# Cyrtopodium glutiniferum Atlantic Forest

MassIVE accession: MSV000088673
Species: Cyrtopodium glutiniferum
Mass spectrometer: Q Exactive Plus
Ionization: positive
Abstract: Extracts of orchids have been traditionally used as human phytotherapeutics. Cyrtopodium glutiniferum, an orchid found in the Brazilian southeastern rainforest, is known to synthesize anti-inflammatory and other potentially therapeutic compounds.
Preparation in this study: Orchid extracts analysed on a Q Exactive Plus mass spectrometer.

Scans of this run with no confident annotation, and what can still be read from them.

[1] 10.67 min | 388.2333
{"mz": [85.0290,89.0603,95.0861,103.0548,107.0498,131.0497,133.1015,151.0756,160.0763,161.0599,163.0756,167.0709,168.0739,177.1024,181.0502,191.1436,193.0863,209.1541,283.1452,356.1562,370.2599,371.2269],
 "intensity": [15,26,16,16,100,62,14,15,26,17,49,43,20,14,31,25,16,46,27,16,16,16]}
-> Ion formula probably C19H34NO7+. Estimated probability 0.59.
Peak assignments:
- 85.0290 C4H5O2+
- 89.0603 C4H9O2+
- 95.0861 C7H11+
- 103.0548 C8H7+
- 107.0498 C7H7O+
- 131.0497 C9H7O+
- 133.1015 C10H13+
- 151.0756 C9H11O2+
- 160.0763 C10H10NO+
- 161.0599 C10H9O2+
- 163.0756 C10H11O2+
- 167.0709 C9H11O3+
- 181.0502 C9H9O4+
- 191.1436 C13H19O+
- 193.0863 C11H13O3+
- 209.1541 C13H21O2+

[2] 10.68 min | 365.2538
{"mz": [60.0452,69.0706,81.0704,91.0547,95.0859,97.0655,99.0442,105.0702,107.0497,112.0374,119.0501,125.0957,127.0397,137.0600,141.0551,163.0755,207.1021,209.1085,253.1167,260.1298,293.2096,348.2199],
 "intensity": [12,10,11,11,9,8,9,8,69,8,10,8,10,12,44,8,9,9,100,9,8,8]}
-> Ion C18H37O7+, likely [M+H]+ of C18H36O7; structure open. Class: Fatty Acyls. This scan alone may not settle the call. Estimated probability 0.92.
Peak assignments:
- 69.0706 C5H9+
- 81.0704 C6H9+
- 91.0547 C7H7+
- 95.0859 C7H11+
- 97.0655 C6H9O+
- 99.0442 C5H7O2+
- 105.0702 C8H9+
- 107.0497 C7H7O+
- 119.0501 C8H7O+
- 127.0397 C6H7O3+
- 137.0600 C8H9O2+
- 141.0551 C7H9O3+
- 163.0755 C10H11O2+

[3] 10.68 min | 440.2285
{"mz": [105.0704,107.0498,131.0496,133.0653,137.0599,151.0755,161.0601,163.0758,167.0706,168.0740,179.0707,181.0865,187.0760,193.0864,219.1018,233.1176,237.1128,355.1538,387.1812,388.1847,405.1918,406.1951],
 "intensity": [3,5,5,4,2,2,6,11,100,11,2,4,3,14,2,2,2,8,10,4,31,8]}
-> [M+NH4]+ of C22H30O8; best candidate, uncertain: 5,5'-Dimethoxysecoisolariciresinol, COc1cc(CC(CO)C(CO)Cc2cc(OC)c(O)c(OC)c2)cc(OC)c1O. Class: Dibenzylbutane lignans. Estimated probability 0.53.
Candidates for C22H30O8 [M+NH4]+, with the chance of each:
- 5,5'-Dimethoxysecoisolariciresinol, COc1cc(CC(CO)C(CO)Cc2cc(OC)c(O)c(OC)c2)cc(OC)c1O, p=0.53
- none of these, p=0.47
Peak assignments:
- 107.0498 C7H7O+
- 131.0496 C9H7O+
- 133.0653 C9H9O+
- 161.0601 C10H9O2+
- 163.0758 C10H11O2+
- 167.0706 C9H11O3+
- 193.0864 C11H13O3+
- 387.1812 C22H27O6+
- 405.1918 C22H29O7+

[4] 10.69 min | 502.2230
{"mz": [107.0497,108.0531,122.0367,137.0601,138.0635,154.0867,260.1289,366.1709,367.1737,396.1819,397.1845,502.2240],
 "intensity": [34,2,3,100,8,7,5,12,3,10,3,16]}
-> Low-mass fragments fit 154.0867 C8H12NO2+, 107.0497 C7H7O+. Formula candidates: C22H36N3O8S+ 0.16.

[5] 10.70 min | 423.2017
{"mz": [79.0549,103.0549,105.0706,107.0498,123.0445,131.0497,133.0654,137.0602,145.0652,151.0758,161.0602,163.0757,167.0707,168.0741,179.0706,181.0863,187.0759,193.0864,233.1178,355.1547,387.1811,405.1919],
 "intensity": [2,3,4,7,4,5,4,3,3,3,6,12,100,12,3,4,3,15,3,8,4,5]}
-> [M+H]+ of C22H30O8; best candidate, uncertain: 5,5'-Dimethoxysecoisolariciresinol, COc1cc(CC(CO)C(CO)Cc2cc(OC)c(O)c(OC)c2)cc(OC)c1O. Estimated probability 0.56.
Candidates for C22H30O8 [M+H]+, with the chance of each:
- 5,5'-Dimethoxysecoisolariciresinol, COc1cc(CC(CO)C(CO)Cc2cc(OC)c(O)c(OC)c2)cc(OC)c1O, p=0.56
- none of these, p=0.44
Peak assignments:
- 107.0498 C7H7O+
- 131.0497 C9H7O+
- 133.0654 C9H9O+
- 161.0602 C10H9O2+
- 163.0757 C10H11O2+
- 167.0707 C9H11O3+
- 193.0864 C11H13O3+
- 387.1811 C22H27O6+
- 405.1919 C22H29O7+

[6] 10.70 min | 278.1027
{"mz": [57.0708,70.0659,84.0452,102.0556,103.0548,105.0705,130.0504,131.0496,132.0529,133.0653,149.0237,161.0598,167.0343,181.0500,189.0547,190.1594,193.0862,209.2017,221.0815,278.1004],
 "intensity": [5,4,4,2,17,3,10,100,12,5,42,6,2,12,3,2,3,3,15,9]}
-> [M+H]+ of C14H15NO5; best candidate, uncertain: 2-[[(E)-3-phenylprop-2-enoyl]amino]pentanedioic acid, O=C(O)CCC(NC(=O)C=Cc1ccccc1)C(=O)O. Estimated probability 0.62.
Candidates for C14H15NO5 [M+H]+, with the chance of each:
- 2-[[(E)-3-phenylprop-2-enoyl]amino]pentanedioic acid, O=C(O)CCC(NC(=O)C=Cc1ccccc1)C(=O)O, p=0.62
- none of these, p=0.38
Peak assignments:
- 57.0708 C4H9+
- 84.0452 C4H6NO+
- 103.0548 C8H7+
- 130.0504 C5H8NO3+
- 131.0496 C9H7O+
- 133.0653 C9H9O+
- 149.0237 C8H5O3+
- 161.0598 C10H9O2+
- 181.0500 C9H9O4+
- 221.0815 C12H13O4+

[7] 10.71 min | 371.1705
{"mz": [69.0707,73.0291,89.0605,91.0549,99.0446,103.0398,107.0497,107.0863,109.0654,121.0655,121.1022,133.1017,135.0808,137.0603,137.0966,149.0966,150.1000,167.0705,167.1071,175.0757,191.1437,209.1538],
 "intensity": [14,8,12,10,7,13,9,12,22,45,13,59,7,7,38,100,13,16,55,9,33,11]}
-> Ion C18H27O8+, likely [M+H]+ of C18H26O8; structure open. Estimated probability 0.85.
Peak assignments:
- 69.0707 C5H9+
- 73.0291 C3H5O2+
- 89.0605 C4H9O2+
- 91.0549 C7H7+
- 99.0446 C5H7O2+
- 103.0398 C4H7O3+
- 107.0497 C7H7O+
- 107.0863 C8H11+
- 109.0654 C7H9O+
- 121.0655 C8H9O+
- 121.1022 C9H13+
- 133.1017 C10H13+
- 135.0808 C9H11O+
- 137.0603 C8H9O2+
- 137.0966 C9H13O+
- 149.0966 C10H13O+
- 167.0705 C9H11O3+
- 167.1071 C10H15O2+
- 175.0757 C11H11O2+
- 191.1437 C13H19O+
- 209.1538 C13H21O2+

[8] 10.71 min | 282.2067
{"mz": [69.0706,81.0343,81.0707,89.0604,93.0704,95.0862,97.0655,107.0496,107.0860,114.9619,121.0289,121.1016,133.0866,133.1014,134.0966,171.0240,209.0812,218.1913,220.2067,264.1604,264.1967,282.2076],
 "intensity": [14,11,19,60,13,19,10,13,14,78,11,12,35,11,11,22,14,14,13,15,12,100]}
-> Composition C16H28NO3+; not identified further. Estimated probability 0.94.
Peak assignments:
- 69.0706 C5H9+
- 81.0343 C5H5O+
- 81.0707 C6H9+
- 93.0704 C7H9+
- 95.0862 C7H11+
- 97.0655 C6H9O+
- 107.0496 C7H7O+
- 107.0860 C8H11+
- 121.0289 C7H5O2+
- 121.1016 C9H13+
- 133.1014 C10H13+
- 134.0966 C9H12N+
- 218.1913 C15H24N+
- 220.2067 C15H26N+
- 264.1967 C16H26NO2+
- 282.2076 C16H28NO3+ precursor

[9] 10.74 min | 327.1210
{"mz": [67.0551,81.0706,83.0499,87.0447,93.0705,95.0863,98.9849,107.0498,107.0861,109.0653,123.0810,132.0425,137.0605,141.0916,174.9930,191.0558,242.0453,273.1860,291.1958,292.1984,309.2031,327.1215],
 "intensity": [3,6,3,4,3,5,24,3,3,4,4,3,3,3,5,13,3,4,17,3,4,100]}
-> Low-mass fragments fit 141.0916 C8H13O2+, 137.0605 C8H9O2+, 123.0810 C8H11O+, 109.0653 C7H9O+, 107.0861 C8H11+, 107.0498 C7H7O+, 95.0863 C7H11+, 93.0705 C7H9+, 87.0447 C4H7O2+, 83.0499 C5H7O+, 81.0706 C6H9+.

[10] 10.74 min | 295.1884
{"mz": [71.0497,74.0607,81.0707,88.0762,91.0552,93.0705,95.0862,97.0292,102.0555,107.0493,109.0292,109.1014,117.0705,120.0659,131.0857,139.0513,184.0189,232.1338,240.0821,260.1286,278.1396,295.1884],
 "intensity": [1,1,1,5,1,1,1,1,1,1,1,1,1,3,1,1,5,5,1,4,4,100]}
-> Low-mass fragments fit 120.0659 C4H10NO3+, 109.1014 C8H13+, 102.0555 C4H8NO2+, 95.0862 C7H11+, 93.0705 C7H9+, 91.0552 C7H7+, 88.0762 C4H10NO+, 81.0707 C6H9+, 74.0607 C3H8NO+, 71.0497 C4H7O+. Commonly read as 91.0552 (benzyl or tropylium), though other structures fit.

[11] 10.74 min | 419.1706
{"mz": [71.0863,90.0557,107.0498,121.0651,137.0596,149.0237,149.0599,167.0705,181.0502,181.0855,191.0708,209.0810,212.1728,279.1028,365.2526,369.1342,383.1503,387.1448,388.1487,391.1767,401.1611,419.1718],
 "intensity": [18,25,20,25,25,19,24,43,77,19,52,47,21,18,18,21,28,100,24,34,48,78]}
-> Ion C22H27O8+, likely [M+H]+ of C22H26O8; structure open. Estimated probability 0.78.
Candidates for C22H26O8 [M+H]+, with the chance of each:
- syringaresinol, COc1cc(C2OCC3C(c4cc(OC)c(O)c(OC)c4)OCC23)cc(OC)c1O, p=0.10
- none of these, p=0.90
Peak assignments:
- 71.0863 C5H11+
- 107.0498 C7H7O+
- 121.0651 C8H9O+
- 137.0596 C8H9O2+
- 149.0237 C8H5O3+
- 149.0599 C9H9O2+
- 167.0705 C9H11O3+
- 181.0502 C9H9O4+
- 191.0708 C11H11O3+
- 209.0810 C11H13O4+
- 369.1342 C21H21O6+
- 383.1503 C22H23O6+
- 387.1448 C21H23O7+
- 391.1767 C21H27O7+
- 401.1611 C22H25O7+
- 419.1718 C22H27O8+ precursor

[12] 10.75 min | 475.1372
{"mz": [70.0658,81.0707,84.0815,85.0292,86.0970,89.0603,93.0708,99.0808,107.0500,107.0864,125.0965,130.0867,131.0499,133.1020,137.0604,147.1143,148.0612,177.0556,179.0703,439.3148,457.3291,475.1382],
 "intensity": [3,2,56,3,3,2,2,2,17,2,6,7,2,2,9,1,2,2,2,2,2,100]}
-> Low-mass fragments fit 137.0604 C8H9O2+, 130.0867 C6H12NO2+, 125.0965 C8H13O+, 107.0500 C7H7O+, 84.0815 C5H10N+. Commonly read as 84.0815 (lysine or pipecolate immonium), though other structures fit.

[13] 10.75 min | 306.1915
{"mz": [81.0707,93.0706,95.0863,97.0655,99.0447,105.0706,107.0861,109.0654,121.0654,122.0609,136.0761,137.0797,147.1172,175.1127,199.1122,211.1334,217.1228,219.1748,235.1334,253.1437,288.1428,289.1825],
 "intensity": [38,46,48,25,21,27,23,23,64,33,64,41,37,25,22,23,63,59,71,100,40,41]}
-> Ion formula probably C14H28NO6+. Estimated probability 0.81.
Peak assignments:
- 81.0707 C6H9+
- 93.0706 C7H9+
- 95.0863 C7H11+
- 97.0655 C6H9O+
- 99.0447 C5H7O2+
- 105.0706 C8H9+
- 107.0861 C8H11+
- 109.0654 C7H9O+
- 121.0654 C8H9O+
- 147.1172 C11H15+
- 175.1127 C12H15O+
- 211.1334 C12H19O3+
- 217.1228 C14H17O2+
- 235.1334 C14H19O3+

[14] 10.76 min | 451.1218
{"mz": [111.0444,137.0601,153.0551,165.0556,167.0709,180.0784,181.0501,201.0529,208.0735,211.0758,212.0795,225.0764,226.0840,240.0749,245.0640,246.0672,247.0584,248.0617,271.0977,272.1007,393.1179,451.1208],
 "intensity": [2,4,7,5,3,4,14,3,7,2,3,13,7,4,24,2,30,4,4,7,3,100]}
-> Ion C19H24NaO11+, likely [M+Na]+ of C19H24O11; structure open. Estimated probability 0.88.
Peak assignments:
- 111.0444 C6H7O2+
- 137.0601 C8H9O2+
- 153.0551 C8H9O3+
- 165.0556 C9H9O3+
- 167.0709 C9H11O3+
- 180.0784 C10H12O3+•
- 181.0501 C9H9O4+
- 201.0529 C10H10NaO3+
- 208.0735 C11H12O4+•
- 211.0758 C14H11O2+
- 225.0764 C11H13O5+
- 226.0840 C11H14O5+•
- 245.0640 C8H14NaO7+
- 247.0584 C11H12NaO5+
- 271.0977 C16H15O4+
- 393.1179 C17H22NaO9+
- 451.1208 C19H24NaO11+ precursor

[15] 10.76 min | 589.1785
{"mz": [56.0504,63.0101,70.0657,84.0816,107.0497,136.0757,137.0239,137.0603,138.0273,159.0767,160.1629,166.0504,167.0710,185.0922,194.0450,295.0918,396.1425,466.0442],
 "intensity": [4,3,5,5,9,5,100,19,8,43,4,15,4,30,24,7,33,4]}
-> Ion formula probably C26H29N4O12+. Estimated probability 0.68.
Peak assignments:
- 56.0504 C3H6N+
- 70.0657 C4H8N+
- 84.0816 C5H10N+
- 107.0497 C7H7O+
- 136.0757 C8H10NO+
- 137.0239 C7H5O3+
- 137.0603 C8H9O2+
- 159.0767 C6H11N2O3+
- 166.0504 C8H8NO3+
- 167.0710 C9H11O3+
- 185.0922 C8H13N2O3+
- 194.0450 C9H8NO4+
- 396.1425 C17H22N3O8+

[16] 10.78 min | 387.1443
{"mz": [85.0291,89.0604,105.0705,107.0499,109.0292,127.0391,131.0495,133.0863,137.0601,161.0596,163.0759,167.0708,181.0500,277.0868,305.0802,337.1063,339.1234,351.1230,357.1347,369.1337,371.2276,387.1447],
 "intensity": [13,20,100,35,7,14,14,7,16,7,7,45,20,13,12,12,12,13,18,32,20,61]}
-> Ion C21H23O7+, likely [M+H]+ of C21H22O7; structure open. Estimated probability 0.82.
Peak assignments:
- 85.0291 C4H5O2+
- 89.0604 C4H9O2+
- 105.0705 C8H9+
- 107.0499 C7H7O+
- 109.0292 C6H5O2+
- 127.0391 C6H7O3+
- 131.0495 C9H7O+
- 133.0863 C6H13O3+
- 137.0601 C8H9O2+
- 161.0596 C10H9O2+
- 163.0759 C10H11O2+
- 167.0708 C9H11O3+
- 181.0500 C9H9O4+
- 277.0868 C18H13O3+
- 339.1234 C20H19O5+
- 357.1347 C20H21O6+
- 387.1447 C21H23O7+ precursor

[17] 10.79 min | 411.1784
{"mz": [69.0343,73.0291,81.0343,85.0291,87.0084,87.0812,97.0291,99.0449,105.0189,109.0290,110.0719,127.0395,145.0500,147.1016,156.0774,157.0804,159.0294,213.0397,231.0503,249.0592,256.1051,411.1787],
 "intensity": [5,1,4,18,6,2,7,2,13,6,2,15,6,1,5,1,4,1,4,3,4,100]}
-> Low-mass fragments fit 159.0294 C6H7O5+, 156.0774 C6H10N3O2+, 127.0395 C6H7O3+, 110.0719 C5H8N3+, 109.0290 C6H5O2+, 105.0189 C3H5O4+, 99.0449 C5H7O2+, 97.0291 C5H5O2+, 87.0812 C5H11O+, 87.0084 C3H3O3+, 85.0291 C4H5O2+, 81.0343 C5H5O+, 73.0291 C3H5O2+, 69.0343 C4H5O+. Formula candidates: C20H23N6O4+ 0.13.

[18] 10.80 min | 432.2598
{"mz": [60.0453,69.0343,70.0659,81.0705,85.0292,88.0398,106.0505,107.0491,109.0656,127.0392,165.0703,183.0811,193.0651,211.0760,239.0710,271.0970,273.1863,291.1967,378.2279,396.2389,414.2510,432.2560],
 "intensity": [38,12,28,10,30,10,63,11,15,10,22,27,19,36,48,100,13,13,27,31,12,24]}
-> Ion C21H38NO8+, likely [M+H]+ of C21H37NO8; structure open. Estimated probability 0.82.
Peak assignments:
- 60.0453 C2H6NO+
- 69.0343 C4H5O+
- 70.0659 C4H8N+
- 81.0705 C6H9+
- 85.0292 C4H5O2+
- 88.0398 C3H6NO2+
- 106.0505 C3H8NO3+
- 107.0491 C7H7O+
- 109.0656 C7H9O+
- 127.0392 C6H7O3+
- 165.0703 C13H9+
- 183.0811 C13H11O+
- 193.0651 C14H9O+
- 211.0760 C14H11O2+
- 273.1863 C18H25O2+
- 291.1967 C18H27O3+
- 414.2510 C21H36NO7+

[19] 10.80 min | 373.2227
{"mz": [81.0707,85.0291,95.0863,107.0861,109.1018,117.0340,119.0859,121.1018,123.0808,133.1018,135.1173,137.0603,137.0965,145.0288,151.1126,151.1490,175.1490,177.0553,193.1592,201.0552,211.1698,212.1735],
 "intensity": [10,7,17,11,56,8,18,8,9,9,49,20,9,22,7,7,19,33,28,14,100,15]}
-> Ion C19H33O7+, likely [M+H]+ of C19H32O7; structure open. Estimated probability 0.94.
Candidates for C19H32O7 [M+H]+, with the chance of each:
- CC1=CC(=O)CC(C)(C)C1CCC(C)OC1OC(CO)C(O)C(O)C1O, p=0.12
- none of these, p=0.88
Peak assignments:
- 81.0707 C6H9+
- 85.0291 C4H5O2+
- 95.0863 C7H11+
- 107.0861 C8H11+
- 109.1018 C8H13+
- 117.0340 C8H5O+
- 119.0859 C9H11+
- 121.1018 C9H13+
- 123.0808 C8H11O+
- 133.1018 C10H13+
- 135.1173 C10H15+
- 137.0603 C8H9O2+
- 137.0965 C9H13O+
- 145.0288 C9H5O2+
- 151.1126 C10H15O+
- 151.1490 C11H19+
- 175.1490 C13H19+
- 177.0553 C10H9O3+
- 193.1592 C13H21O+
- 201.0552 C12H9O3+
- 211.1698 C13H23O2+

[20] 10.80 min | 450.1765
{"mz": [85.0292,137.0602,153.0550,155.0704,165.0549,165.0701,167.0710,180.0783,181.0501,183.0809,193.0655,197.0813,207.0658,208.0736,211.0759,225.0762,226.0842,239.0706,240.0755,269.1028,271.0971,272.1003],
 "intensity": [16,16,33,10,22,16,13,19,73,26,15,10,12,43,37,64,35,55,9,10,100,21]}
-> Ion C22H28NO9+, likely [M+NH4]+ of C22H24O9; structure open. Estimated probability 0.78.
Peak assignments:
- 85.0292 C4H5O2+
- 137.0602 C8H9O2+
- 153.0550 C8H9O3+
- 155.0704 C8H11O3+
- 165.0549 C9H9O3+
- 165.0701 C13H9+
- 167.0710 C9H11O3+
- 180.0783 C10H12O3+•
- 181.0501 C9H9O4+
- 183.0809 C13H11O+
- 193.0655 C14H9O+
- 197.0813 C10H13O4+
- 207.0658 C11H11O4+
- 208.0736 C11H12O4+•
- 211.0759 C14H11O2+
- 225.0762 C11H13O5+
- 226.0842 C11H14O5+•
- 239.0706 C15H11O3+
- 269.1028 C13H17O6+
- 271.0971 C16H15O4+

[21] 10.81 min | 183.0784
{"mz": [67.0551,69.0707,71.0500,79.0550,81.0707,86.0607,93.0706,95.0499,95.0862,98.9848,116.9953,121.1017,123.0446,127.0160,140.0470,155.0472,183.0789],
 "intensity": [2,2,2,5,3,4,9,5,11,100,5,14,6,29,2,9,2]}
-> [M+H]+ of C6H15O4P; probably Triethyl phosphate, CCOP(=O)(OCC)OCC or a near isomer. Estimated probability 0.72.
Candidates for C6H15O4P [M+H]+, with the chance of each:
- Triethyl phosphate, CCOP(=O)(OCC)OCC, p=0.47
- none of these, p=0.53
Peak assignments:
- 79.0550 C6H7+
- 95.0499 C6H7O+
- 98.9848 H4O4P+
- 127.0160 C2H8O4P+
- 155.0472 C4H12O4P+
- 183.0789 C6H16O4P+ precursor

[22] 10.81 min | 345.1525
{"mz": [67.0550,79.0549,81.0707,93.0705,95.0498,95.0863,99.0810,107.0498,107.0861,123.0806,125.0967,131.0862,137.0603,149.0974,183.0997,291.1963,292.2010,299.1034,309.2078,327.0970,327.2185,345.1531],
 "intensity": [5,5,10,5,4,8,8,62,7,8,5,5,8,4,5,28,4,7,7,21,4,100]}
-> Ion C14H26NaO8+, likely [M+Na]+ of C14H26O8; structure open. Estimated probability 0.82.
Peak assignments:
- 67.0550 C5H7+
- 79.0549 C6H7+
- 81.0707 C6H9+
- 93.0705 C7H9+
- 95.0498 C6H7O+
- 95.0863 C7H11+
- 99.0810 C6H11O+
- 107.0498 C7H7O+
- 107.0861 C8H11+
- 123.0806 C8H11O+
- 125.0967 C8H13O+
- 131.0862 C10H11+
- 137.0603 C8H9O2+
- 149.0974 C10H13O+
- 183.0997 C8H16NaO3+
- 345.1531 C14H26NaO8+ precursor
